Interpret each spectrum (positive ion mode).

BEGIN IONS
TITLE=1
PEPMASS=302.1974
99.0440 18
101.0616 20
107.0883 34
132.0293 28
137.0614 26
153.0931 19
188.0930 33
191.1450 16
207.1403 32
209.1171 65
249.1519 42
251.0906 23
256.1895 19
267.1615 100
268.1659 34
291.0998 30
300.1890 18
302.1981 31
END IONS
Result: Precursor loses H2O + NH3 to 267.1615. Tentative composition C15H28NO5+. RT 180 s.

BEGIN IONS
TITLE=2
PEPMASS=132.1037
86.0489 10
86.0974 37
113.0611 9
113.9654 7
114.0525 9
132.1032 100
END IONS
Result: Precursor loses CH2O2 to 86.0974. Ion C6H14NO2+, likely [M+H]+ of C6H13NO2; structure open. RT 162 s.
Candidates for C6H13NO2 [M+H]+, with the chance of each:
- Leucine, CC(C)CC(N)C(=O)O, p=0.19
- Isoleucine, CCC(C)C(N)C(=O)O, p=0.04
- not listed, p=0.77

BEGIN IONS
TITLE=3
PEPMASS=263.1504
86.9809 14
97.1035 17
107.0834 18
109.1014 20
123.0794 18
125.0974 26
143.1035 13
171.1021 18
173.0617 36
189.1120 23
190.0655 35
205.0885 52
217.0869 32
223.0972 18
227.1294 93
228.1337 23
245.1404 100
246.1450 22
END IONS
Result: Precursor loses H2O to 245.1404, 2 H2O to 227.1294. Tentative composition C12H23O6+. Another ion of the same compound would help confirm this. RT 181 s.

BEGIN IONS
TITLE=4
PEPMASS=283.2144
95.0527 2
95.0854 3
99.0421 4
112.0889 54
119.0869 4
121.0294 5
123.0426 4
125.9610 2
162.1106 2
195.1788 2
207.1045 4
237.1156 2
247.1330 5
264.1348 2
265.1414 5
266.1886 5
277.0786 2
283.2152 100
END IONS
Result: Small ions: 119.0869 C9H11+. Candidate ion formulas, none certain: C14H27N4O2+ 0.77; C12H32N2O3P+ 0.22. Top candidate: [M+H]+ of C14H26N4O2. RT 167 s.

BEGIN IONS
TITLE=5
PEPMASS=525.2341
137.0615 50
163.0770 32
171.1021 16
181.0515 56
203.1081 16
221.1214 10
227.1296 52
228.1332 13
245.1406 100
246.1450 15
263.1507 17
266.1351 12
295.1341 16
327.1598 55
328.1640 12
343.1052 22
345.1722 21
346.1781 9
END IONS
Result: Precursor loses C6H12O6 to 345.1722. Tentatively Secoisolariciresinol monoglucoside, COc1cc(CC(CO)C(COC2OC(CO)C(O)C(O)C2O)Cc2ccc(O)c(OC)c2)ccc1O or a related isomer (C26H36O11, [M+H]+). RT 177 s.
Candidates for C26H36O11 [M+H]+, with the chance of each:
- Secoisolariciresinol monoglucoside, COc1cc(CC(CO)C(COC2OC(CO)C(O)C(O)C2O)Cc2ccc(O)c(OC)c2)ccc1O, p=0.27
- not listed, p=0.73

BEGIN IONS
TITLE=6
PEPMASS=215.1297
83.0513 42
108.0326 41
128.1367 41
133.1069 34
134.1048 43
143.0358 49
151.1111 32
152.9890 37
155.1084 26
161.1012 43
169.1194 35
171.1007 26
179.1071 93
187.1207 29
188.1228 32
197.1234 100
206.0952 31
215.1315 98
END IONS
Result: Precursor loses 2 H2O to 179.1071, C2H4O2 to 155.1084. Tentative composition C11H19O4+. Much of the strong signal is not assigned to this ion. RT 181 s.

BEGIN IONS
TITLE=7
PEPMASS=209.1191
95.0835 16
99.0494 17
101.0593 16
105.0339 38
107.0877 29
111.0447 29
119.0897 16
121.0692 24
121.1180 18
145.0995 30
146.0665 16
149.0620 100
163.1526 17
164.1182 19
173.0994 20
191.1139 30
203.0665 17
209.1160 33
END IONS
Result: Precursor loses 2 H2O to 173.0994. Ion formula C12H17O3+; adduct and structure open. RT 190 s.

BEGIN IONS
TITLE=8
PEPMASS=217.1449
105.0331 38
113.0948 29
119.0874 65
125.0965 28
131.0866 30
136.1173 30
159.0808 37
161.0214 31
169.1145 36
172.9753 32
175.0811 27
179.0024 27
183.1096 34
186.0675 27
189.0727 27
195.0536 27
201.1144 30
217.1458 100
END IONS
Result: Tentative composition C11H21O4+. A better scan would help confirm this. Much of the strong signal is not assigned to this ion. RT 160 s.

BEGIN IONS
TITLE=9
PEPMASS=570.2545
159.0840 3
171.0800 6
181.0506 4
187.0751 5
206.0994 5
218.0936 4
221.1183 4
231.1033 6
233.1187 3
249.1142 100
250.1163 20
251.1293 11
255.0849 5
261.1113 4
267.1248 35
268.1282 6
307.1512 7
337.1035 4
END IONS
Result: Tentatively Lyoniside, COc1cc(C2c3c(cc(OC)c(O)c3OC)CC(CO)C2COC2OCC(O)C(O)C2O)cc(OC)c1O or a related isomer (C27H36O12, [M+NH4]+). Class: Lignan glycosides. RT 169 s.
Candidates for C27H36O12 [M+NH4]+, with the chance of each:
- Lyoniside, COc1cc(C2c3c(cc(OC)c(O)c3OC)CC(CO)C2COC2OCC(O)C(O)C2O)cc(OC)c1O, p=0.21
- COc1cc(C2c3c(cc(OC)c(OC4OCC(O)C(O)C4O)c3OC)CC(CO)C2CO)cc(OC)c1O, p=0.07
- not listed, p=0.72

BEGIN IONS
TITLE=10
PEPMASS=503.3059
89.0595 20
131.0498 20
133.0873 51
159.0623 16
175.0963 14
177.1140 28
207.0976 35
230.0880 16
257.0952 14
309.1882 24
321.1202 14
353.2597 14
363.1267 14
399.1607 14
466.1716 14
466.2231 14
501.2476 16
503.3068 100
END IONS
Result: Tentative composition C22H47O12+. A better scan would help confirm this. RT 162 s.

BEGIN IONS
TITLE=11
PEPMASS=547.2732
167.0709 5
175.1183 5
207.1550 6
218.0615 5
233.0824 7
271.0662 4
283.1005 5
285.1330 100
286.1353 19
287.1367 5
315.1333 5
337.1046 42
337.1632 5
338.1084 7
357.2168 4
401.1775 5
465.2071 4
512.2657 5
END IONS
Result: A weak lead: MG 9:1;O2, C12H22O6, [2M+Na]+. Another ion of the same compound would help confirm this. RT 179 s.

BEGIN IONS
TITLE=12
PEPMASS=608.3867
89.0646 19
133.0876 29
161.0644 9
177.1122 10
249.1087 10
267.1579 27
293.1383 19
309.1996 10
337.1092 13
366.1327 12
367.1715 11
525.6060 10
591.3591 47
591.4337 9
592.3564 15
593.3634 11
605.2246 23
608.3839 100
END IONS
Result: Precursor loses NH3 to 591.3591. Tentative composition C26H58NO14+. A better scan would help confirm this. RT 173 s.

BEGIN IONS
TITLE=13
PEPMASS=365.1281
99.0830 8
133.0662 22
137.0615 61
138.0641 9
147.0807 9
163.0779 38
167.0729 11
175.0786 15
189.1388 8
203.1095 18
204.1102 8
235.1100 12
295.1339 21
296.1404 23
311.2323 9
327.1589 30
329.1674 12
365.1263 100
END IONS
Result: Small ions: 99.0830 C6H11O+. RT 176 s.

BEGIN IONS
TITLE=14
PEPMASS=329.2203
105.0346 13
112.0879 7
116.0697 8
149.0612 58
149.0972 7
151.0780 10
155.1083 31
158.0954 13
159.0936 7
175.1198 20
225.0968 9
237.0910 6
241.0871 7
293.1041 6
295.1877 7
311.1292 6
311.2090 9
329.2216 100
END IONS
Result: Precursor loses H2O to 311.2090. Ion C15H29N4O4+, likely [M+H]+ of C15H28N4O4; structure open. Class: Carboxylic acids and derivatives. A better scan would help confirm this. RT 167 s.
Candidates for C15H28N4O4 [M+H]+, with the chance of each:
- CCCCCC(=O)CCC(=O)NC(CCCNC(=N)N)C(=O)O (in silico), p=0.09
- CC(C)CCC(=O)CCC(=O)NC(CCCNC(=N)N)C(=O)O (in silico), p=0.03
- not listed, p=0.88

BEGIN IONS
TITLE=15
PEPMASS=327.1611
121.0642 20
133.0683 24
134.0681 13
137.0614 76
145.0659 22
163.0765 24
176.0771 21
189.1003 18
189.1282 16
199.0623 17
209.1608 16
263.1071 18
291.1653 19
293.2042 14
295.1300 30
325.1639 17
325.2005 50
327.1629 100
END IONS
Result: Ion formula C20H23O4+; adduct and structure open. RT 177 s.

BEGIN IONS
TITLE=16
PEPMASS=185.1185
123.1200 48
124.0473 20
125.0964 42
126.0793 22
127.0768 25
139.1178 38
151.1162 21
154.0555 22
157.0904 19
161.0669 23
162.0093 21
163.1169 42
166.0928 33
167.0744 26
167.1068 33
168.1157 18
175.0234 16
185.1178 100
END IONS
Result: Precursor loses H2O to 167.1068, C2H4O2 to 125.0964. Tentative composition C10H17O3+. Much of the strong signal is not assigned to this ion. RT 173 s.

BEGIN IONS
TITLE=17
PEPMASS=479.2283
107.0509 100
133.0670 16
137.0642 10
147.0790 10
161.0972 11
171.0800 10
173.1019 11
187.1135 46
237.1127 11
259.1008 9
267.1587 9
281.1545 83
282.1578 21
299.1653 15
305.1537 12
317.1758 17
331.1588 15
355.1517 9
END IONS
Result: Precursor loses C6H10O5 to 317.1758, C6H12O6 to 299.1653. Tentatively OCC1OC(OC(CCc2ccc(O)cc2)CC(O)CCc2ccc(O)cc2)C(O)C(O)C1O or a related isomer (C25H34O9, [M+H]+). RT 188 s.
Candidates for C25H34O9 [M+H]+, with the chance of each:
- OCC1OC(OC(CCc2ccc(O)cc2)CC(O)CCc2ccc(O)cc2)C(O)C(O)C1O, p=0.32
- OCC1OC(OC(CCc2ccc(O)cc2)C(O)CCCc2ccc(O)cc2)C(O)C(O)C1O, p=0.04
- not listed, p=0.64

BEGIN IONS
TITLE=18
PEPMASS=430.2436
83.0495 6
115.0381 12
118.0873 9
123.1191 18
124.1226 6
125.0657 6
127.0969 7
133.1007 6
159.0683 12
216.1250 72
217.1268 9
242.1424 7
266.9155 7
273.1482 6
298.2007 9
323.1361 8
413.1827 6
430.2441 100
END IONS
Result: Precursor loses C5H8O4 to 298.2007. Tentatively COC(=O)CCC(=O)OCCN1C(C)(C)CC(OC(=O)CCC(=O)OC)CC1(C)C (C21H35NO8, [M+H]+). A better scan would help confirm this. RT 174 s.
Candidates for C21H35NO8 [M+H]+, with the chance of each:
- COC(=O)CCC(=O)OCCN1C(C)(C)CC(OC(=O)CCC(=O)OC)CC1(C)C, p=0.62
- not listed, p=0.38

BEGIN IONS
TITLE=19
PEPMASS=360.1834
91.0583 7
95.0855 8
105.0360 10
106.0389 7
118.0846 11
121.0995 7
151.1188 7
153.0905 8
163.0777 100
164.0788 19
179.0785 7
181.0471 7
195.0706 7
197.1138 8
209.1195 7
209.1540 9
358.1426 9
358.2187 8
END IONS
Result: Tentative composition C20H26NO5+. RT 166 s.

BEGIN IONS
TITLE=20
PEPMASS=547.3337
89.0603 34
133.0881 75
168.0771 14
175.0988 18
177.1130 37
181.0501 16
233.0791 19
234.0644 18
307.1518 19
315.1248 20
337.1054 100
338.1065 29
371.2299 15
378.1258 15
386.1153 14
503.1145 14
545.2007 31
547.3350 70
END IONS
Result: Ion formula C24H51O13+; adduct and structure open. A better scan would help confirm this. Much of the strong signal is not assigned to this ion. RT 169 s.

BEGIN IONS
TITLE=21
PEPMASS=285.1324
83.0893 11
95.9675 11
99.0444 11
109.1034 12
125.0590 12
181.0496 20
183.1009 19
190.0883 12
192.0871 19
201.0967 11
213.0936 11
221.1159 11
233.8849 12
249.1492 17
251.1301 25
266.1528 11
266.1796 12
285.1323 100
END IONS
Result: Precursor loses CH2O2 + H2O to 221.1159. Ion formula C12H22NaO6+; adduct and structure open. Another ion of the same compound would help confirm this. RT 182 s.

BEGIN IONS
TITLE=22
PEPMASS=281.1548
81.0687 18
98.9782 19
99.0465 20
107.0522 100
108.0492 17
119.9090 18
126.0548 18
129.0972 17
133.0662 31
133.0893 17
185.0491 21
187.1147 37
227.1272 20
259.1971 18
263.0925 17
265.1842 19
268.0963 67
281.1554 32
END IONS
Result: Tentative composition C19H21O2+. The call may need more than this one scan. Much of the strong signal is not assigned to this ion. RT 189 s.

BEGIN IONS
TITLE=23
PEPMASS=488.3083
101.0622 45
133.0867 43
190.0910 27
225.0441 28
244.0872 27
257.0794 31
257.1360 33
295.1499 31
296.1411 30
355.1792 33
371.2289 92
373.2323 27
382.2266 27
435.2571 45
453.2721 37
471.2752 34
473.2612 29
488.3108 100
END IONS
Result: Precursor loses H2O + NH3 to 453.2721. Small ions: 101.0622 C5H9O2+. RT 164 s.

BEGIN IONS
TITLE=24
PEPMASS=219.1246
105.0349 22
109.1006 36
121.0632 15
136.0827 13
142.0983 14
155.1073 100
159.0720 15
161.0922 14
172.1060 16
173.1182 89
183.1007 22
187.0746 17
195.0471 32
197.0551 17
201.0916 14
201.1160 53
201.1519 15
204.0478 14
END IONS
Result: Precursor loses CH2O2 to 173.1182, CH2O2 + H2O to 155.1073. Tentative composition C10H19O5+. RT 169 s.

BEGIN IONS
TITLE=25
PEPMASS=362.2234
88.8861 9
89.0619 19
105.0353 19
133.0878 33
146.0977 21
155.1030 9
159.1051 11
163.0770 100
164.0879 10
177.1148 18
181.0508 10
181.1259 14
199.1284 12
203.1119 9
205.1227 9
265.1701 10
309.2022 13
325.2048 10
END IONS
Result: Small ions: 89.0619 C4H9O2+. RT 189 s.

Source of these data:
Species: Homo sapiens
Acquired on: maXis
Preparation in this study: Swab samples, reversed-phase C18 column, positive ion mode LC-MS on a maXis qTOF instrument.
Material: skin swab, head
Method: C18 column, positive mode, maXis
Title: Surferbiome Morocco
Tags: surferbiome, americangut
